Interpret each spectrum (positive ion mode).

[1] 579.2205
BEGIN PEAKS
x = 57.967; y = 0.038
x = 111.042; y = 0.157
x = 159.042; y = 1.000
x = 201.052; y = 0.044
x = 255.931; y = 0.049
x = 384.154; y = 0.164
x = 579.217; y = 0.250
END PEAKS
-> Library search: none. Ranked ion formulas (unconfirmed): C30H36NaO10+ 0.36. Eluted at 3.8 min.

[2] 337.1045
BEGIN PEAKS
x = 93.070; y = 0.054; annotation = C7H9+
x = 95.086; y = 0.078; annotation = C7H11+
x = 107.085; y = 0.073; annotation = C8H11+
x = 109.101; y = 0.050; annotation = C8H13+
x = 119.085; y = 0.050; annotation = C9H11+
x = 189.128; y = 0.056
x = 273.185; y = 0.124
x = 301.180; y = 0.066
x = 319.191; y = 0.084
x = 337.105; y = 1.000; annotation = C18H18NaO5+ (precursor)
END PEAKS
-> Best ion formula, uncertain: C18H18NaO5+. The call may need more than this one scan. Eluted at 4.3 min.

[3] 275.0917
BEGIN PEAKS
x = 95.086; y = 0.116; annotation = C7H11+
x = 105.070; y = 0.079; annotation = C8H9+
x = 147.081; y = 0.083; annotation = C10H11O+
x = 147.117; y = 0.093
x = 151.039; y = 1.000; annotation = C8H7O3+
x = 173.071; y = 0.248
x = 173.132; y = 0.098
x = 229.159; y = 0.094
x = 229.195; y = 0.179
x = 275.091; y = 0.192; annotation = C15H15O5+ (precursor)
END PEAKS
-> Likely formula C15H14O5 ([M+H]+, ion C15H15O5+). This scan alone may not settle the call. Eluted at 3.7 min.

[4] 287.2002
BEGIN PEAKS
x = 95.085; y = 0.069; annotation = C7H11+
x = 185.132; y = 0.068; annotation = C14H17+
x = 213.091; y = 0.159
x = 213.127; y = 0.084; annotation = C15H17O+ (C4H10O lost)
x = 227.143; y = 0.087; annotation = C16H19O+ (C3H8O lost)
x = 241.195; y = 0.080; annotation = C18H25+ (CH2O2 lost)
x = 251.180; y = 0.076; annotation = C19H23+ (2 H2O lost)
x = 269.154; y = 0.094
x = 269.190; y = 0.119; annotation = C19H25O+ (H2O lost)
x = 287.201; y = 1.000; annotation = C19H27O2+ (precursor)
END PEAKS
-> Composition C19H27O2+; not identified further. Eluted at 4.3 min.

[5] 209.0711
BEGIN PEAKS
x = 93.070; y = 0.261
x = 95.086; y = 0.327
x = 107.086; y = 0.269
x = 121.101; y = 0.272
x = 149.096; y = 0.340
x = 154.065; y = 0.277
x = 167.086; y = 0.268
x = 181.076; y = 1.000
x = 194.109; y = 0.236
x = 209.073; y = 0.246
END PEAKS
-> Best ion formula, uncertain: C13H9N2O+. Eluted at 4.4 min.

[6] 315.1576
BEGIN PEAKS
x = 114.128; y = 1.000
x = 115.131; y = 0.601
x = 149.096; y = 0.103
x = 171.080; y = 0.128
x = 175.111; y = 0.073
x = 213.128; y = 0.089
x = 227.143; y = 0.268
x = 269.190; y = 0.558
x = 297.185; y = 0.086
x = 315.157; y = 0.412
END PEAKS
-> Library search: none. Formula: undetermined. Small ions: 149.096 C10H13O+, 114.128 C7H16N+. Eluted at 4.5 min.

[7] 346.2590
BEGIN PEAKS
x = 60.045; y = 1.000; annotation = C2H6NO+
x = 99.080; y = 0.044; annotation = C6H11O+
x = 109.101; y = 0.033
x = 139.112; y = 0.035
x = 142.123; y = 0.061; annotation = C8H16NO+
x = 160.133; y = 0.115; annotation = C8H18NO2+
x = 173.117; y = 0.094; annotation = C9H17O3+
x = 196.134; y = 0.051
x = 211.133; y = 0.067
x = 346.258; y = 0.113; annotation = C18H36NO5+ (precursor)
END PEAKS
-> Likely formula C18H35NO5 ([M+H]+, ion C18H36NO5+). This scan alone may not settle the call. Eluted at 3.8 min.
Structure candidates for C18H35NO5 [M+H]+, most likely first: Broussonetine D, O=C(CCCCO)CCCCCCCCC1NC(CO)C(O)C1O (0.06); Broussonetine C, O=C(CCCO)CCCCCCCCCC1NC(CO)C(O)C1O (0.05); other (0.89)

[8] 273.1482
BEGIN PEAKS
x = 95.085; y = 0.139; annotation = C7H11+
x = 145.101; y = 0.152
x = 153.018; y = 0.134
x = 171.117; y = 0.205; annotation = C13H15+
x = 213.127; y = 0.132; annotation = C15H17O+ (C2H4O2 lost)
x = 227.143; y = 0.192; annotation = C16H19O+ (CH2O2 lost)
x = 227.179; y = 0.210
x = 255.138; y = 0.164; annotation = C17H19O2+ (H2O lost)
x = 255.174; y = 0.139
x = 273.148; y = 1.000; annotation = C17H21O3+ (precursor)
END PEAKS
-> Composition C17H21O3+; not identified further. Eluted at 4.2 min.

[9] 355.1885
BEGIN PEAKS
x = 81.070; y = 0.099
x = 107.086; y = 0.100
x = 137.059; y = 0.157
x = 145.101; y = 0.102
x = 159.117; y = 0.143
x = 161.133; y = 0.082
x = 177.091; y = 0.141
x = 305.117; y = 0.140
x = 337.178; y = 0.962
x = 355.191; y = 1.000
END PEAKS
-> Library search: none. Ranked ion formulas (unconfirmed): C15H32O7P+ 0.29; C20H28NaO4+ 0.14. Mass differences fit H2O to 337.178. Small ions: 161.133 C12H17+, 107.086 C8H11+, 81.070 C6H9+. Eluted at 4.6 min.

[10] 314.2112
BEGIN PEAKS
x = 71.049; y = 0.113; annotation = C4H7O+
x = 81.070; y = 0.179; annotation = C6H9+
x = 95.085; y = 0.245; annotation = C7H11+
x = 109.101; y = 0.176; annotation = C8H13+
x = 162.091; y = 0.117; annotation = C10H12NO+
x = 180.102; y = 0.344; annotation = C10H14NO2+
x = 212.115; y = 0.174
x = 268.178; y = 0.591
x = 279.232; y = 0.338
x = 314.212; y = 1.000; annotation = C20H28NO2+ (precursor)
END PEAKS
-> Best ion formula, uncertain: C20H28NO2+. Eluted at 4.1 min.

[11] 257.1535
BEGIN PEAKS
x = 197.107; y = 0.221
x = 197.132; y = 0.385; annotation = C15H17+ (C2H4O2 lost)
x = 201.091; y = 0.380; annotation = C13H13O2+ (C4H8 lost)
x = 211.148; y = 0.193; annotation = C16H19+ (CH2O2 lost)
x = 215.106; y = 0.186; annotation = C14H15O2+ (C3H6 lost)
x = 215.143; y = 0.143; annotation = C15H19O+ (C2H2O lost)
x = 229.159; y = 0.153; annotation = C16H21O+ (CO lost)
x = 239.118; y = 1.000
x = 239.143; y = 0.130; annotation = C17H19O+ (H2O lost)
x = 257.154; y = 0.899; annotation = C17H21O2+ (precursor)
END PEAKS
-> Composition C17H21O2+; not identified further. Eluted at 4.5 min.

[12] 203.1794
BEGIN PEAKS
x = 95.086; y = 0.350; annotation = C7H11+
x = 105.070; y = 0.149; annotation = C8H9+ (C7H14 lost)
x = 107.086; y = 0.237; annotation = C8H11+ (C7H12 lost)
x = 109.101; y = 0.173; annotation = C8H13+ (C7H10 lost)
x = 119.086; y = 0.177; annotation = C9H11+ (C6H12 lost)
x = 133.101; y = 0.194
x = 147.080; y = 0.696
x = 147.117; y = 0.355
x = 161.096; y = 0.512
x = 203.179; y = 1.000; annotation = C15H23+ (precursor)
END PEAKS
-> Composition C15H23+; not identified further. Eluted at 4.6 min.

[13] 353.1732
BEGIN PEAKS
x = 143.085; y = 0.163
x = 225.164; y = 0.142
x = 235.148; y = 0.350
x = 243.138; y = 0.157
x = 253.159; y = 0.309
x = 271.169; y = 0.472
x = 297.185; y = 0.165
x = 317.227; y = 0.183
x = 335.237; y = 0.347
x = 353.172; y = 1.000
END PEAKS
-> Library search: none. Formula: undetermined. Small ions: 143.085 C11H11+. Eluted at 4.6 min.

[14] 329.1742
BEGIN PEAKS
x = 157.101; y = 0.092; annotation = C12H13+
x = 161.060; y = 0.090; annotation = C10H9O2+
x = 225.127; y = 0.098; annotation = C16H17O+
x = 265.160; y = 0.133
x = 283.169; y = 0.287; annotation = C19H23O2+ (CH2O2 lost)
x = 285.076; y = 0.121
x = 311.091; y = 0.137
x = 311.128; y = 0.120
x = 311.159; y = 0.186
x = 329.174; y = 1.000; annotation = C20H25O4+ (precursor)
END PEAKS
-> Tentatively Crocetin, CC(C=CC=C(C)C(=O)O)=CC=CC=C(C)C=CC=C(C)C(=O)O (C20H24O4, [M+H]+). Eluted at 3.9 min.
Structure candidates for C20H24O4 [M+H]+, most likely first: Crocetin, CC(C=CC=C(C)C(=O)O)=CC=CC=C(C)C=CC=C(C)C(=O)O (0.69); other (0.31)

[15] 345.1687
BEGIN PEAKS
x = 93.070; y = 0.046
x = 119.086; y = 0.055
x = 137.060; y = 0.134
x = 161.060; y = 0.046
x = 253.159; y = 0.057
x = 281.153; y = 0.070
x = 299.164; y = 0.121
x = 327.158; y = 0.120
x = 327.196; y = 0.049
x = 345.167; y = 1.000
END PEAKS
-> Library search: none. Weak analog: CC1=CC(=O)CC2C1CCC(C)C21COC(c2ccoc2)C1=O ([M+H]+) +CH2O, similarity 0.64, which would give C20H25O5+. Ranked ion formulas (unconfirmed): C20H25O5+ 0.89. Under C20H25O5+: fragments: 327.158 C20H23O4+, 299.164 C19H23O3+, 281.153 C19H21O2+, 253.159 C18H21O+, 161.060 C10H9O2+, 137.060 C8H9O2+, 119.086 C9H11+, 93.070 C7H9+. Mass differences fit H2O to 327.158, CH2O2 to 299.164, CH2O2 + H2O to 281.153. Eluted at 4.1 min.

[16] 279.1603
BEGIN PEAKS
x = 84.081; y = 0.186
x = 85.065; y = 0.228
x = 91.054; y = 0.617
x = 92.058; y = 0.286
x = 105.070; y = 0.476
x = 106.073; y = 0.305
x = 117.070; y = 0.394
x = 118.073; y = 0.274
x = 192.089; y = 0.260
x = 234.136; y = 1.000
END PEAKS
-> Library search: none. Formula: undetermined. Small ions: 117.070 C9H9+, 105.070 C8H9+, 91.054 C7H7+, 85.065 C5H9O+, 84.081 C5H10N+. Possible markers: 91.054 (benzyl or tropylium), 84.081 (lysine or pipecolate immonium). Eluted at 4.4 min.

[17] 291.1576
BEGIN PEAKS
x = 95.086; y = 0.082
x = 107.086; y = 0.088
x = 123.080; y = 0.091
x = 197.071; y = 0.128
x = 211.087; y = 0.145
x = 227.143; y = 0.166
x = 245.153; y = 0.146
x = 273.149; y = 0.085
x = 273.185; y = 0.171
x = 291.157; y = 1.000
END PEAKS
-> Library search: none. Formula: undetermined. Mass differences fit CH2O2 to 245.153. Small ions: 123.080 C8H11O+, 107.086 C8H11+, 95.086 C7H11+. Eluted at 3.9 min.

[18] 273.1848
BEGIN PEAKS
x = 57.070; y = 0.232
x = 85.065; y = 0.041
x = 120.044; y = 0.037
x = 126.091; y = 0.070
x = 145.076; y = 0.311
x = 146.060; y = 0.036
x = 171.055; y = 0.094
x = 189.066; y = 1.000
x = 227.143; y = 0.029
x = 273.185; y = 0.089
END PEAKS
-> Composition C18H25O2+; not identified further. This scan alone may not settle the call. Eluted at 3.9 min.

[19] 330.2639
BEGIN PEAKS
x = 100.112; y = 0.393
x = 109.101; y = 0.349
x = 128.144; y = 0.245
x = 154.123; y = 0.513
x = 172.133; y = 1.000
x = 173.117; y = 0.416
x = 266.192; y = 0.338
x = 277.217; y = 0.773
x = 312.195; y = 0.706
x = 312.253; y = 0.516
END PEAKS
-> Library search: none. Formula: undetermined. Mass differences fit H2O to 312.253. Small ions: 173.117 C9H17O3+, 172.133 C9H18NO2+, 154.123 C9H16NO+, 128.144 C8H18N+, 109.101 C8H13+, 100.112 C6H14N+. Eluted at 4.0 min.

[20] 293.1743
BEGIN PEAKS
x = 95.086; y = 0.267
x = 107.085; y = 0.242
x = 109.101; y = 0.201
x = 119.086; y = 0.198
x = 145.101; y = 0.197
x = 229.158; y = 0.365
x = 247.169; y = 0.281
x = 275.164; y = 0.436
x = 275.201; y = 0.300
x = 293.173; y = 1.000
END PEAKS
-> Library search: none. Formula: undetermined. Mass differences fit H2O to 275.164, CH2O2 to 247.169, CH2O2 + H2O to 229.158. Small ions: 119.086 C9H11+, 109.101 C8H13+, 107.085 C8H11+, 95.086 C7H11+. Eluted at 3.9 min.

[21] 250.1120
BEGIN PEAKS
x = 69.070; y = 0.136; annotation = C5H9+
x = 134.046; y = 0.040; annotation = C5H4N5+
x = 165.023; y = 0.024
x = 182.049; y = 1.000; annotation = C6H8N5S+ (C5H8 lost)
x = 194.049; y = 0.152; annotation = C7H8N5S+ (C4H8 lost)
x = 250.112; y = 0.461; annotation = C11H16N5S+ (precursor)
END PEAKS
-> Tentatively N-(3-methylbut-2-enyl)-2-methylsulfanyl-7H-purin-6-amine, CSc1nc(NCC=C(C)C)c2[nH]cnc2n1 (C11H15N5S, [M+H]+). Eluted at 4.2 min.
Structure candidates for C11H15N5S [M+H]+, most likely first: N-(3-methylbut-2-enyl)-2-methylsulfanyl-7H-purin-6-amine, CSc1nc(NCC=C(C)C)c2[nH]cnc2n1 (0.62); other (0.38)

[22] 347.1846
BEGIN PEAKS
x = 60.045; y = 0.305
x = 107.085; y = 0.104; annotation = C8H11+
x = 149.096; y = 0.086; annotation = C10H13O+
x = 241.159; y = 0.100; annotation = C17H21O+
x = 265.159; y = 0.092; annotation = C19H21O+ (CH6O4 lost)
x = 283.169; y = 0.276; annotation = C19H23O2+ (CH2O2 + H2O lost)
x = 287.055; y = 0.205
x = 301.179; y = 0.186
x = 329.174; y = 0.260; annotation = C20H25O4+ (H2O lost)
x = 347.183; y = 1.000; annotation = C20H27O5+ (precursor)
END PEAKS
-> Best ion formula, uncertain: C20H27O5+. Eluted at 3.8 min.

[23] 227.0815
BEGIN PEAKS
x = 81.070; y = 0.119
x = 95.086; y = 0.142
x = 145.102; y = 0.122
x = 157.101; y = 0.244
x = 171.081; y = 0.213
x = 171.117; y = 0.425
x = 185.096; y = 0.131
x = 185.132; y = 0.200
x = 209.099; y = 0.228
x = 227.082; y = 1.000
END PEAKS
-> Best ion formula, uncertain: C13H11N2O2+. The call may need more than this one scan. Eluted at 4.4 min.

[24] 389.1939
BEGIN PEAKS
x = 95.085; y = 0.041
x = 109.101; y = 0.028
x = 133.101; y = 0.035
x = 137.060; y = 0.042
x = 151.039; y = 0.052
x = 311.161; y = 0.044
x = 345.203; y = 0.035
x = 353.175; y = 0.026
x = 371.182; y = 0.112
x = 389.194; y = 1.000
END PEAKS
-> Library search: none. Ranked ion formulas (unconfirmed): C20H30NaO6+ 0.53. The first would be C20H30O6 as [M+Na]+. Under C20H30NaO6+: fragments: 371.182 C20H28NaO5+, 345.203 C19H30NaO4+, 311.161 C18H24NaO3+, 151.039 C8H7O3+, 137.060 C8H9O2+, 109.101 C8H13+, 95.085 C7H11+. Mass differences fit CO2 to 345.203. Eluted at 3.9 min.

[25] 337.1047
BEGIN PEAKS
x = 81.070; y = 0.032; annotation = C6H9+
x = 107.085; y = 0.046; annotation = C8H11+
x = 119.085; y = 0.037; annotation = C9H11+
x = 121.101; y = 0.042
x = 133.101; y = 0.036
x = 135.081; y = 0.030; annotation = C9H11O+
x = 145.101; y = 0.032
x = 199.147; y = 0.033
x = 319.190; y = 0.049
x = 337.105; y = 1.000; annotation = C18H18NaO5+ (precursor)
END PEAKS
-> Best ion formula, uncertain: C18H18NaO5+. The call may need more than this one scan. Eluted at 3.9 min.

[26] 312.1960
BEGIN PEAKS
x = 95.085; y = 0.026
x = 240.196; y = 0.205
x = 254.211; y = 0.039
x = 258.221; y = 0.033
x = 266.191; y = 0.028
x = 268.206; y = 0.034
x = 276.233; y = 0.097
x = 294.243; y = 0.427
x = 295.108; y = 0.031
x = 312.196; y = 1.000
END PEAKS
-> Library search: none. Formula: undetermined. Small ions: 95.085 C7H11+. Eluted at 3.8 min.

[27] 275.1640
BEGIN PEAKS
x = 95.085; y = 0.162; annotation = C7H11+
x = 107.049; y = 0.124; annotation = C7H7O+
x = 109.101; y = 0.112; annotation = C8H13+
x = 119.085; y = 0.106; annotation = C9H11+
x = 133.101; y = 0.107
x = 145.101; y = 0.113
x = 147.080; y = 0.332; annotation = C10H11O+
x = 173.096; y = 0.156; annotation = C12H13O+
x = 229.159; y = 0.274; annotation = C16H21O+ (CH2O2 lost)
x = 275.164; y = 1.000; annotation = C17H23O3+ (precursor)
END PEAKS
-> Tentatively Podocarpic acid, CC1(C(=O)O)CCCC2(C)c3cc(O)ccc3CCC12 or a related isomer (C17H22O3, [M+H]+). Eluted at 4.6 min.
Structure candidates for C17H22O3 [M+H]+, most likely first: Podocarpic acid, CC1(C(=O)O)CCCC2(C)c3cc(O)ccc3CCC12 (0.33); 13-Hydroxy-8,11,13-podocarpatrien-18-oic acid, CC1(C(=O)O)CCCC2(C)c3ccc(O)cc3CCC12 (0.16); other (0.51)

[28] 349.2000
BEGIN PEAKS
x = 81.070; y = 0.054; annotation = C6H9+
x = 93.070; y = 0.048; annotation = C7H9+
x = 131.085; y = 0.048
x = 159.117; y = 0.044
x = 165.091; y = 0.044; annotation = C10H13O2+
x = 285.185; y = 0.111; annotation = C19H25O2+ (CH2O2 + H2O lost)
x = 303.195; y = 0.050; annotation = C19H27O3+ (CH2O2 lost)
x = 313.180; y = 0.070; annotation = C20H25O3+ (2 H2O lost)
x = 331.188; y = 0.180
x = 349.199; y = 1.000; annotation = C20H29O5+ (precursor)
END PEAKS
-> Best ion formula, uncertain: C20H29O5+. Eluted at 3.8 min.

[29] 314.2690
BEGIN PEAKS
x = 67.055; y = 0.103; annotation = C5H7+
x = 81.070; y = 0.268; annotation = C6H9+
x = 95.086; y = 0.373; annotation = C7H11+
x = 109.101; y = 0.207; annotation = C8H13+
x = 121.101; y = 0.203
x = 135.117; y = 0.159; annotation = C10H15+
x = 161.132; y = 0.115; annotation = C12H17+
x = 261.221; y = 0.194; annotation = C18H29O+ (2 H2O + NH3 lost)
x = 279.232; y = 0.646; annotation = C18H31O2+ (H2O + NH3 lost)
x = 314.269; y = 1.000; annotation = C18H36NO3+ (precursor)
END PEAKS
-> Likely formula C18H32O3 ([M+NH4]+, ion C18H36NO3+). Eluted at 4.0 min.

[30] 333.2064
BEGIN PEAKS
x = 95.086; y = 0.278; annotation = C7H11+
x = 137.060; y = 0.569; annotation = C8H9O2+
x = 145.101; y = 0.261
x = 166.062; y = 0.318; annotation = C9H10O3+•
x = 269.191; y = 0.605; annotation = C19H25O+ (CH2O2 + H2O lost)
x = 273.077; y = 0.366
x = 287.200; y = 0.310; annotation = C19H27O2+ (CH2O2 lost)
x = 315.158; y = 0.395
x = 315.196; y = 0.776; annotation = C20H27O3+ (H2O lost)
x = 333.207; y = 1.000; annotation = C20H29O4+ (precursor)
END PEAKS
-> Likely formula C20H28O4 ([M+H]+, ion C20H29O4+). Eluted at 3.8 min.
Structure candidates for C20H28O4 [M+H]+, most likely first: 9-Hydroxy-15-oxokaur-16-en-19-oic acid, C=C1C(=O)C23CCC4C(C)(C(=O)O)CCCC4(C)C2(O)CCC1C3 (0.07); CC1CCC2(CO)C(C(=O)O)=CCCC2C1(C)CCc1ccoc1 (0.05); C=C1C(=O)C23CCC4C(C)(C(=O)O)CCCC4(C)C2CCC1(O)C3 (0.04); C=C1C(=O)C23CCC4C(C)(C(=O)O)CCCC4(C)C2C(O)CC1C3 (0.04); other (0.80)

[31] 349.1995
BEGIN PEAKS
x = 95.085; y = 0.059; annotation = C7H11+
x = 119.085; y = 0.064; annotation = C9H11+
x = 135.080; y = 0.059; annotation = C9H11O+
x = 147.117; y = 0.062
x = 267.173; y = 0.064; annotation = C19H23O+ (CH6O4 lost)
x = 285.185; y = 0.158; annotation = C19H25O2+ (CH2O2 + H2O lost)
x = 303.194; y = 0.113
x = 313.179; y = 0.061; annotation = C20H25O3+ (2 H2O lost)
x = 331.188; y = 0.178
x = 349.199; y = 1.000; annotation = C20H29O5+ (precursor)
END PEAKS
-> Likely formula C20H28O5 ([M+H]+, ion C20H29O5+). Eluted at 4.2 min.

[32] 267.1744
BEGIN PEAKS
x = 81.070; y = 0.088; annotation = C6H9+
x = 85.065; y = 0.089; annotation = C5H9O+
x = 95.086; y = 0.112; annotation = C7H11+
x = 173.096; y = 0.138; annotation = C12H13O+ (C7H10 lost)
x = 183.118; y = 0.086; annotation = C14H15+ (C5H8O lost)
x = 197.096; y = 0.112; annotation = C14H13O+ (C5H10 lost)
x = 209.134; y = 0.089
x = 211.112; y = 0.332; annotation = C15H15O+ (C4H8 lost)
x = 225.128; y = 0.254; annotation = C16H17O+ (C3H6 lost)
x = 267.176; y = 1.000; annotation = C19H23O+ (precursor)
END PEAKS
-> [M+H-H2O]+ of C19H24O2; probably Methyltrienolone, CC1(O)CCC2C3CCC4=CC(=O)CCC4=C3C=CC21C or a near isomer. Eluted at 4.1 min.
Structure candidates, most likely first: Methyltrienolone, CC1(O)CCC2C3CCC4=CC(=O)CCC4=C3C=CC21C as [M+H-H2O]+ (0.48); CC1(O)CCC2C3CCC4=CCC(=O)CC4=C3C=CC21C as [M+H-H2O]+ (0.10); CC1CC=C2C3=C(CCC21)C1(C)CCC(=O)C=C1C=C3 as [M+H]+ (0.08); C=CC1(C)C=C2C(=O)CC3C(=C)C=CCC3(C)C2(O)CC1 as [M+H-H2O]+ (in silico) (0.04); other (0.30)

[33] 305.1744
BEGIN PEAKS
x = 95.086; y = 0.174; annotation = C7H11+
x = 107.086; y = 0.148; annotation = C8H11+
x = 109.101; y = 0.150; annotation = C8H13+
x = 121.101; y = 0.142
x = 241.158; y = 0.145; annotation = C17H21O+ (CH2O2 + H2O lost)
x = 259.170; y = 0.199; annotation = C17H23O2+ (CH2O2 lost)
x = 269.190; y = 0.184
x = 287.164; y = 0.255; annotation = C18H23O3+ (H2O lost)
x = 287.200; y = 0.270
x = 305.173; y = 1.000; annotation = C18H25O4+ (precursor)
END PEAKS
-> Composition C18H25O4+; not identified further. Eluted at 4.1 min.

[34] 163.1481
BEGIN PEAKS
x = 79.054; y = 0.150; annotation = C6H7+ (C6H12 lost)
x = 81.070; y = 0.293; annotation = C6H9+ (C6H10 lost)
x = 93.070; y = 0.354; annotation = C7H9+ (C5H10 lost)
x = 95.085; y = 0.265; annotation = C7H11+ (C5H8 lost)
x = 105.033; y = 0.703
x = 107.085; y = 0.661; annotation = C8H11+ (C4H8 lost)
x = 121.101; y = 0.423
x = 131.049; y = 0.193
x = 135.117; y = 0.155; annotation = C10H15+ (C2H4 lost)
x = 163.148; y = 1.000; annotation = C12H19+ (precursor)
END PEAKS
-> Composition C12H19+; not identified further. Eluted at 4.7 min.

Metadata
Source given for the study: environmental samples
Mass spectrometer: Q Exactive
Study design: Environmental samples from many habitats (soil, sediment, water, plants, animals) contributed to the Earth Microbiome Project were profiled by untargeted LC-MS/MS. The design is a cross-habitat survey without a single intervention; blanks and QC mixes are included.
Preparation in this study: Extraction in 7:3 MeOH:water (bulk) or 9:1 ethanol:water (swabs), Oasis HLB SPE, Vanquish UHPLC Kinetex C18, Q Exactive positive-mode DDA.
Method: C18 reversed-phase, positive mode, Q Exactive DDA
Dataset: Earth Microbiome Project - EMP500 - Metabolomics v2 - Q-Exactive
